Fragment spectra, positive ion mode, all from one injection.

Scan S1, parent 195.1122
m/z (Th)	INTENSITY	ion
152.066	0.04
150.039	0.06
139.061	0.09
99.066	0.14
80.051	0.05
75.021	0.05
70.064	1.00	C4H8N+ loss of C6H7NO2
68.048	0.19	C4H6N+ loss of C6H9NO2
67.040	0.06
65.038	0.15	C5H5+ loss of C5H10N2O2
56.014	0.09	C2H2NO+ loss of C8H13NO
55.017	0.23	C3H3O+ loss of C7H12N2O
54.044	0.11
54.032	0.07	C3H4N+ loss of C7H11NO2
53.038	0.32	C4H5+ loss of C6H10N2O2
51.022	0.31	C4H3+ loss of C6H12N2O2
Call: Tentatively O=C1C2CCCN2C(=O)C2CCCN12 or a related isomer (C10H14N2O2, [M+H]+). Confidence 0.58. RT = 52 s.
Possible structures for C10H14N2O2 [M+H]+ (probability): O=C1C2CCCN2C(=O)C2CCCN12: 0.58 | C=CCC1NC(=O)C2CCCN2C1=O: 0.04 | not listed: 0.38

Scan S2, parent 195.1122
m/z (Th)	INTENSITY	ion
128.055	0.04
98.059	0.18	C5H8NO+ loss of C5H7NO
95.055	0.27
93.058	0.53
83.061	0.29	C4H7N2+ loss of C6H8O2
81.958	0.07
80.045	0.46
77.039	0.19	C6H5+ loss of C4H10N2O2
76.031	0.17
75.022	1.00
74.015	0.36
70.066	0.87	C4H8N+ loss of C6H7NO2
69.051	0.26
68.050	0.51	C4H6N+ loss of C6H9NO2
68.012	0.15	C3H2NO+ loss of C7H13NO
62.014	0.31
58.028	0.13	C2H4NO+ loss of C8H11NO
56.964	0.08
53.038	0.15	C4H5+ loss of C6H10N2O2
52.018	0.52	C3H2N+ loss of C7H13NO2
51.025	0.32
50.016	0.10
Call: Tentative composition C10H15N2O2+. Confidence 0.79. RT = 52 s

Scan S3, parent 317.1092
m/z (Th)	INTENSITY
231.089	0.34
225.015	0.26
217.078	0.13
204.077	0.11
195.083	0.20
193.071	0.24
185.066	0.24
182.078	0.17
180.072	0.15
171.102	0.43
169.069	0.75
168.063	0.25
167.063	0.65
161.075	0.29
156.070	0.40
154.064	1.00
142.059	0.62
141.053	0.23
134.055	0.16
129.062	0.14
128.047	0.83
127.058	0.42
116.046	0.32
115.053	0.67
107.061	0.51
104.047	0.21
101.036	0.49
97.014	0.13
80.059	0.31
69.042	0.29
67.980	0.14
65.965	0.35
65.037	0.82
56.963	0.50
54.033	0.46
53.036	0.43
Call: Neutral losses: C5H8O4 to 185.066. Small ions: 54.033 C3H4N+. No formula scored well. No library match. RT = 53 s

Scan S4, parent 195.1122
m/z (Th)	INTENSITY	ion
127.051	0.19	C5H7N2O2+ loss of C5H8
126.048	0.06
118.064	0.20	C8H8N+ loss of C2H7NO2
116.052	0.10
100.027	0.22
99.057	0.05
92.045	0.12
85.036	0.15
81.068	0.10	C6H9+ loss of C4H6N2O2
80.049	0.18	C5H6N+ loss of C5H9NO2
77.035	0.28
75.025	0.18
74.016	0.08
70.065	1.00	C4H8N+ loss of C6H7NO2
68.049	0.65	C4H6N+ loss of C6H9NO2
67.042	0.15
64.020	0.14
63.023	0.37	C5H3+ loss of C5H12N2O2
58.026	0.13
56.942	0.20
54.982	0.13
54.034	0.38	C3H4N+ loss of C7H11NO2
53.038	0.81	C4H5+ loss of C6H10N2O2
52.023	0.11
51.941	0.08
51.023	0.47	C4H3+ loss of C6H12N2O2
Call: C10H15N2O2+; most likely C10H14N2O2 as [M+H]+. No structure assigned. Confidence 0.83. RT = 53 s.
Possible structures for C10H14N2O2 [M+H]+ (probability): O=C1C2CCCN2C(=O)C2CCCN12: 0.19 | 3,6-bis(prop-2-enyl)piperazine-2,5-dione, C=CCC1NC(=O)C(CC=C)NC1=O: 0.03 | not listed: 0.78

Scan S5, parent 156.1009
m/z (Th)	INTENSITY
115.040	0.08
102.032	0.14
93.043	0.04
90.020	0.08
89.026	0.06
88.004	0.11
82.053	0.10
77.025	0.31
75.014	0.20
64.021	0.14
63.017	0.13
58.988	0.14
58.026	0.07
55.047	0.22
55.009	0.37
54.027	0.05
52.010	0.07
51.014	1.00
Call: Tentative composition C8H14NO2+. This scan alone may not settle the call. Much of the strong signal is not assigned to this ion. RT = 54 s

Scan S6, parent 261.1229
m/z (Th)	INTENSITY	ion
141.025	0.03
140.025	0.03
134.029	0.06
132.051	0.03
130.023	0.02
120.017	0.04
115.024	0.03
109.033	0.05
108.026	0.06
107.026	0.40
103.030	0.04
101.012	0.02
97.024	0.03
94.020	0.03
93.030	0.02
91.033	0.40
85.021	0.02
81.938	0.03
80.034	0.07	CH6NO3+ loss of C13H11N
79.037	0.07
78.024	0.11
77.023	1.00	C2H5O3+ loss of C12H12N2
71.051	0.05
70.051	0.76
68.035	0.09
65.024	0.13	CH5O3+ loss of C13H12N2
57.011	0.15
55.005	0.18
53.028	0.05
51.013	0.14
Call: Likely cyclo(tyrosyl-prolyl), O=C1NC(Cc2ccc(O)cc2)C(=O)N2CCCC12 or a close isomer (C14H16N2O3, [M+H]+). This scan alone may not settle the call. Confidence 0.86. RT = 56 s.
Possible structures for C14H16N2O3 [M+H]+ (probability): cyclo(tyrosyl-prolyl), O=C1NC(Cc2ccc(O)cc2)C(=O)N2CCCC12: 0.86 | not listed: 0.14

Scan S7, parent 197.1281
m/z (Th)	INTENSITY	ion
141.009	0.07
140.017	0.08
127.024	0.12
115.029	0.27
101.014	0.12
90.031	0.06
89.021	0.07
79.023	0.05
78.019	0.10
77.022	0.28
76.011	0.04
75.007	0.07
71.051	0.12
70.051	1.00
69.033	0.06	C4H5O+ loss of C6H12N2O
68.035	0.16
63.009	0.06
58.980	0.06
58.017	0.07
57.043	0.07	C2H5N2+ loss of C8H12O2
56.037	0.13
55.041	0.18
54.021	0.05
53.028	0.03
52.015	0.07
Call: Tentative composition C10H17N2O2+. This scan alone may not settle the call. Confidence 0.71. RT = 56 s

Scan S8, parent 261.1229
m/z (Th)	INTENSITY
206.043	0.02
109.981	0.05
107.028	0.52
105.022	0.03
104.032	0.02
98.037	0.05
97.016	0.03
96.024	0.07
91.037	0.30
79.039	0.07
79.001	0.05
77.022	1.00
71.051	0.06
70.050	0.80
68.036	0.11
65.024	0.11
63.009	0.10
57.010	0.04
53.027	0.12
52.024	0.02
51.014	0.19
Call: The ion is C14H17N2O3+. This scan alone may not settle the call. RT = 56 s

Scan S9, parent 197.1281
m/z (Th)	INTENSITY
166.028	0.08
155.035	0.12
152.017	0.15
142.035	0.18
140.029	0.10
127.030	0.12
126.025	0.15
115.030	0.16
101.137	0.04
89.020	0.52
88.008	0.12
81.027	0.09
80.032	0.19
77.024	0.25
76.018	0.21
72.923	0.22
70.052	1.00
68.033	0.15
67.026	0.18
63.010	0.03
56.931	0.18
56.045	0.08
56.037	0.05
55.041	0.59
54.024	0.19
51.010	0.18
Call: Tentative composition C10H17N2O2+. This scan alone may not settle the call. Much of the strong signal is not assigned to this ion. RT = 57 s

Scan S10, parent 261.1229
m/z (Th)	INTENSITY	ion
165.024	0.06
153.038	0.02
125.042	0.04
119.030	0.02
117.034	0.03
115.033	0.04
108.031	0.03
107.030	0.24
101.018	0.04
98.041	0.02
96.025	0.03
93.035	0.05	C6H5O+ loss of C8H12N2O2
91.120	0.04
91.036	0.11
89.023	0.07	C3H5O3+ loss of C11H12N2
80.043	0.02
79.043	0.02
78.029	0.05
77.026	0.87
70.053	1.00
68.039	0.02
65.028	0.13
56.953	0.02
55.047	0.06
55.007	0.14
51.014	0.24
Call: Tentatively cyclo(tyrosyl-prolyl), O=C1NC(Cc2ccc(O)cc2)C(=O)N2CCCC12 or a related isomer (C14H16N2O3, [M+H]+). This scan alone may not settle the call. Confidence 0.67. RT = 58 s.
Possible structures for C14H16N2O3 [M+H]+ (probability): cyclo(tyrosyl-prolyl), O=C1NC(Cc2ccc(O)cc2)C(=O)N2CCCC12: 0.67 | not listed: 0.33

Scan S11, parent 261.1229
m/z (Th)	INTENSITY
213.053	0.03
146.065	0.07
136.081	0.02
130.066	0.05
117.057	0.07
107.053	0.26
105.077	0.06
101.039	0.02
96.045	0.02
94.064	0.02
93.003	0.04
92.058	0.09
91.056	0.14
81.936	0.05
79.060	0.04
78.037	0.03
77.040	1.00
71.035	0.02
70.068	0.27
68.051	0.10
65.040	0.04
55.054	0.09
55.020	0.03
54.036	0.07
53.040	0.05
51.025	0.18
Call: The ion is C14H17N2O3+. This scan alone may not settle the call. RT = 58 s

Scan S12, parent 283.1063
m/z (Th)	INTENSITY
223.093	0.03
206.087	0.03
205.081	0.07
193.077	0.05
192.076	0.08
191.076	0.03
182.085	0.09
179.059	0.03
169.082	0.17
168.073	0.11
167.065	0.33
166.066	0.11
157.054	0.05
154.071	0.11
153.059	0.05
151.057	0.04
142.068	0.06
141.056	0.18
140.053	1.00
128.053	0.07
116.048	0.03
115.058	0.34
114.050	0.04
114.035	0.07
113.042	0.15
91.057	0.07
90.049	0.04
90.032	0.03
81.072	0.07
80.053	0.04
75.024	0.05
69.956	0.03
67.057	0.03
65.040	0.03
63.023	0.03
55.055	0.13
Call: The ion is C16H15N2O3+. This scan alone may not settle the call. Much of the strong signal is not assigned to this ion. RT = 58 s

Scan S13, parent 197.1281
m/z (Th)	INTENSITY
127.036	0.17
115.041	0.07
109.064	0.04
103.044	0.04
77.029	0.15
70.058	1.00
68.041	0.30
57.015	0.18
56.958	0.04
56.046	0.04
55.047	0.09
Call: Tentative composition C10H17N2O2+. This scan alone may not settle the call. Much of the strong signal is not assigned to this ion. RT = 59 s

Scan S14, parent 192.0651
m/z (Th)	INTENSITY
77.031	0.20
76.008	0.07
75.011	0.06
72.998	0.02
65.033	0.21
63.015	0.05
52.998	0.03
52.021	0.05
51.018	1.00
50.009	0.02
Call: The ion is C10H10NO3+. This scan alone may not settle the call. Much of the strong signal is not assigned to this ion. RT = 59 s

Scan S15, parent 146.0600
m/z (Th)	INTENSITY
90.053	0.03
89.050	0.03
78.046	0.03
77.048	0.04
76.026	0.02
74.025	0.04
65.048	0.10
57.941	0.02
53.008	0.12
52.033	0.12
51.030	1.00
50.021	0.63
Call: The ion is C9H8NO+. This scan alone may not settle the call. Much of the strong signal is not assigned to this ion. RT = 60 s

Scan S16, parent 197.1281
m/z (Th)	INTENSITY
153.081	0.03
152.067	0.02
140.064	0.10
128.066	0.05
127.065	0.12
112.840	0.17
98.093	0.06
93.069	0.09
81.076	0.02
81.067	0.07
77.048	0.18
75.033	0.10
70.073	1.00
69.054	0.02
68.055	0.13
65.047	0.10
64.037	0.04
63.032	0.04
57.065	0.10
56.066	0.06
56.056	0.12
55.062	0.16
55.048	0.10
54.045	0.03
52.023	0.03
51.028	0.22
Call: Tentative composition C10H17N2O2+. This scan alone may not settle the call. Much of the strong signal is not assigned to this ion. RT = 60 s

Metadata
Organism: Antarctic bacteria
Acquired on: Agilent QTOF
Study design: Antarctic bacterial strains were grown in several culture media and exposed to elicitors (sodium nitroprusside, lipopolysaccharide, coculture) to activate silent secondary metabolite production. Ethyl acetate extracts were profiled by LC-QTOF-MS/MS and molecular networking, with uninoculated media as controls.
Sample: medium: M2
Project: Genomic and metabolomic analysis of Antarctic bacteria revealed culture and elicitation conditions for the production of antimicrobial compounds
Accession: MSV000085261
